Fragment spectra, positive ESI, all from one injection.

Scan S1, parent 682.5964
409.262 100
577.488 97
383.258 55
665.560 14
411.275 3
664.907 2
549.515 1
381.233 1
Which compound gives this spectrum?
The ion is C41H80NO6+. A better scan would help confirm this. Some main peaks are unassigned, so the spectrum may be mixed. Elutes at 1486 s.

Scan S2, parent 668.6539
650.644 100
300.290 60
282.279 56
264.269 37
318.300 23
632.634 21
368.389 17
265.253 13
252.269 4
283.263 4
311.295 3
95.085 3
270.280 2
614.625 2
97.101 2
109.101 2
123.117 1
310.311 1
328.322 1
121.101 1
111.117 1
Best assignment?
Main product ions: 650.644 C42H84NO3+, 300.290 C18H38NO2+, 282.279 C18H36NO+. Likely the lipid Cer 42:0;O3 (C42H85NO4, [M+H]+). Elutes at 1488 s.

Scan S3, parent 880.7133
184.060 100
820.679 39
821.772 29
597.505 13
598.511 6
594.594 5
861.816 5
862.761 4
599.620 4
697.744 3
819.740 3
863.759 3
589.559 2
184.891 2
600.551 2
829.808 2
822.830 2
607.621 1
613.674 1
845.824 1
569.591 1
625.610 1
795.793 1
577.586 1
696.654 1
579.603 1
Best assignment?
Tentatively the lipid PC O-44:4 (C52H98NO7P, [M+H]+). A better scan would help confirm this. Elutes at 1497 s.

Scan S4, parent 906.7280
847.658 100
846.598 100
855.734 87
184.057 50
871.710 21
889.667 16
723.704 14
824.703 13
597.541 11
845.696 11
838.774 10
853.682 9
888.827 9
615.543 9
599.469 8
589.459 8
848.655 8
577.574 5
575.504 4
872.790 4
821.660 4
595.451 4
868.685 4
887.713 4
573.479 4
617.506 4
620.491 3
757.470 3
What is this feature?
Best ion formula, uncertain: C54H101NO7P+. A better scan would help confirm this. Elutes at 1499 s.

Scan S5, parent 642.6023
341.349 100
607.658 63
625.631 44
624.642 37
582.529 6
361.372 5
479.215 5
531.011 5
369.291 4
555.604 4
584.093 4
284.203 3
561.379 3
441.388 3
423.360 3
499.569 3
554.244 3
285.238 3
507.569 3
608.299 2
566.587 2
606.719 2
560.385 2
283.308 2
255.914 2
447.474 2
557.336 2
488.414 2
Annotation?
Best ion formula, uncertain: C39H80NO5+. Some main peaks are unassigned, so the spectrum may be mixed. Elutes at 1505 s.

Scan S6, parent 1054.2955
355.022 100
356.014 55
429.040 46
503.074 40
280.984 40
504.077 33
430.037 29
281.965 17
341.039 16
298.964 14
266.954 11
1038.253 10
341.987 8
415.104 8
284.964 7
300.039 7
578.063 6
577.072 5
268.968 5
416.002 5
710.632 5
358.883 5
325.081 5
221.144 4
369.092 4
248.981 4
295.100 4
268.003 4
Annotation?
Reads as siloxane background ion. A better scan would help confirm this. Elutes at 1507 s.

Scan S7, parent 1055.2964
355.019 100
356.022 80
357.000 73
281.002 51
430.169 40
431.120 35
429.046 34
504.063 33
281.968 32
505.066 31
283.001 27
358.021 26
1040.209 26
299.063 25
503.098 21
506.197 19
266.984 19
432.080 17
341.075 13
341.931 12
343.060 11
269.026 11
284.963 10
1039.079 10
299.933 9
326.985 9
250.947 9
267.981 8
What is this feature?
Reads as siloxane background ion. A better scan would help confirm this. Elutes at 1509 s.

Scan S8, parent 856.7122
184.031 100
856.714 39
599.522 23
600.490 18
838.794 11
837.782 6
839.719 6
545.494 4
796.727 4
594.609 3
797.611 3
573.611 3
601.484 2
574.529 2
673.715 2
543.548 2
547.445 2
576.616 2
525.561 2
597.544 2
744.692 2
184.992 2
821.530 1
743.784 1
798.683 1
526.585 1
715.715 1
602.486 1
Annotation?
Tentatively the lipid PC O-42:2 (C50H98NO7P, [M+H]+). A better scan would help confirm this. Elutes at 1509 s.

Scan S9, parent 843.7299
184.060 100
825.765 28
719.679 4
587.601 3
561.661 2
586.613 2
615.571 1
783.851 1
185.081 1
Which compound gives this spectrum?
Best ion formula, uncertain: C49H100N2O6P+. A better scan would help confirm this. Elutes at 1512 s.

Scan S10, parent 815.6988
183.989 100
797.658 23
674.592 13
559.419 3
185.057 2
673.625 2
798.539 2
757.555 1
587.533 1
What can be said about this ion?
Best ion formula, uncertain: C47H96N2O6P+. A better scan would help confirm this. Elutes at 1513 s.

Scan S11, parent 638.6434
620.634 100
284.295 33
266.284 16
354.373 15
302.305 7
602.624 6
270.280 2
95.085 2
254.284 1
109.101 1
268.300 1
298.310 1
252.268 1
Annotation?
Main product ions: 620.634 C41H82NO2+, 284.295 C18H38NO+. Likely the lipid Cer 41:0;O2 (C41H83NO3, [M+H]+). Elutes at 1513 s.

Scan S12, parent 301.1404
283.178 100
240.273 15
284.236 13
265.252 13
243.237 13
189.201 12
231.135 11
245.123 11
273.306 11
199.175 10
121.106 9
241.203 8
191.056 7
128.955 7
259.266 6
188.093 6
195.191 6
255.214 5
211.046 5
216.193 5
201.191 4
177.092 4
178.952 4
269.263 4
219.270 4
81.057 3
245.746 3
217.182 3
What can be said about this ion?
The ion is C16H22NaO4+. Another ion of the same compound would help confirm this. Elutes at 1515 s.

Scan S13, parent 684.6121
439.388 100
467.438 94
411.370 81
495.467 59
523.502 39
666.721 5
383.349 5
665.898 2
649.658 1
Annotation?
The ion is C41H82NO6+. A better scan would help confirm this. Elutes at 1516 s.

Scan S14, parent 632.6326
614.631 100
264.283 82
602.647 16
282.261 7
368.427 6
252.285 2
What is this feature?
The ion is C42H82NO2+. A better scan would help confirm this. Elutes at 1520 s.

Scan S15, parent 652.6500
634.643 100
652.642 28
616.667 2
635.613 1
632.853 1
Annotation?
Reads as inorganic or metal-containing ion. Elutes at 1521 s.

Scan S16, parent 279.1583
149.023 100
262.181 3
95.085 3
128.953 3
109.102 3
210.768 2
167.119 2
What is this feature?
C16H23O4+; most likely C16H22O4 as [M+H]+. No structure assigned. Elutes at 1521 s.
Possible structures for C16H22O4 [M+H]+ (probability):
- 0.30 Dibutyl phthalate, CCCCOC(=O)c1ccccc1C(=O)OCCCC
- 0.11 Diisobutyl phthalate, CC(C)COC(=O)c1ccccc1C(=O)OCC(C)C
- 0.07 MEHP, CCCCC(CC)COC(=O)c1ccccc1C(=O)O
- 0.05 Octyl hydrogen phthalate, CCCCCCCCOC(=O)c1ccccc1C(=O)O
- 0.47 other

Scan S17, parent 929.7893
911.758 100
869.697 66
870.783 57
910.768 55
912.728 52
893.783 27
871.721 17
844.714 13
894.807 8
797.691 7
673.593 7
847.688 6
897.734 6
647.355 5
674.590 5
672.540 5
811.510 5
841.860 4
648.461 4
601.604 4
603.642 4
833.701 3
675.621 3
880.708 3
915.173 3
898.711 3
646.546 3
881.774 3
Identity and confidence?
Best ion formula, uncertain: C57H105N2O7+. Another ion of the same compound would help confirm this. Elutes at 1523 s.

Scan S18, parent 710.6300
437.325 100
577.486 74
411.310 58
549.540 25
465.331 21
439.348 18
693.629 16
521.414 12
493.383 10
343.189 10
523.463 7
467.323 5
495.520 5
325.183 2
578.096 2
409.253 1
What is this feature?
Best ion formula, uncertain: C43H84NO6+. A better scan would help confirm this. Some main peaks are unassigned, so the spectrum may be mixed. Elutes at 1523 s.

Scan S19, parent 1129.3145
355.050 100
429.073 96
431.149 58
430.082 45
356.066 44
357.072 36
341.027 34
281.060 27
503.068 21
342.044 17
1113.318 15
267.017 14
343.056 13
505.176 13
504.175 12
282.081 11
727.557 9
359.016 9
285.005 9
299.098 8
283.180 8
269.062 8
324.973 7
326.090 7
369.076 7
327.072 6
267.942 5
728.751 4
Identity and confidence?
Reads as siloxane background ion. A better scan would help confirm this. Elutes at 1530 s.

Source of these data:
Instrument: LTQ Velos ETD
Run type: pooled QC
Method: LC-MS/MS lipidomics, positive mode
Study: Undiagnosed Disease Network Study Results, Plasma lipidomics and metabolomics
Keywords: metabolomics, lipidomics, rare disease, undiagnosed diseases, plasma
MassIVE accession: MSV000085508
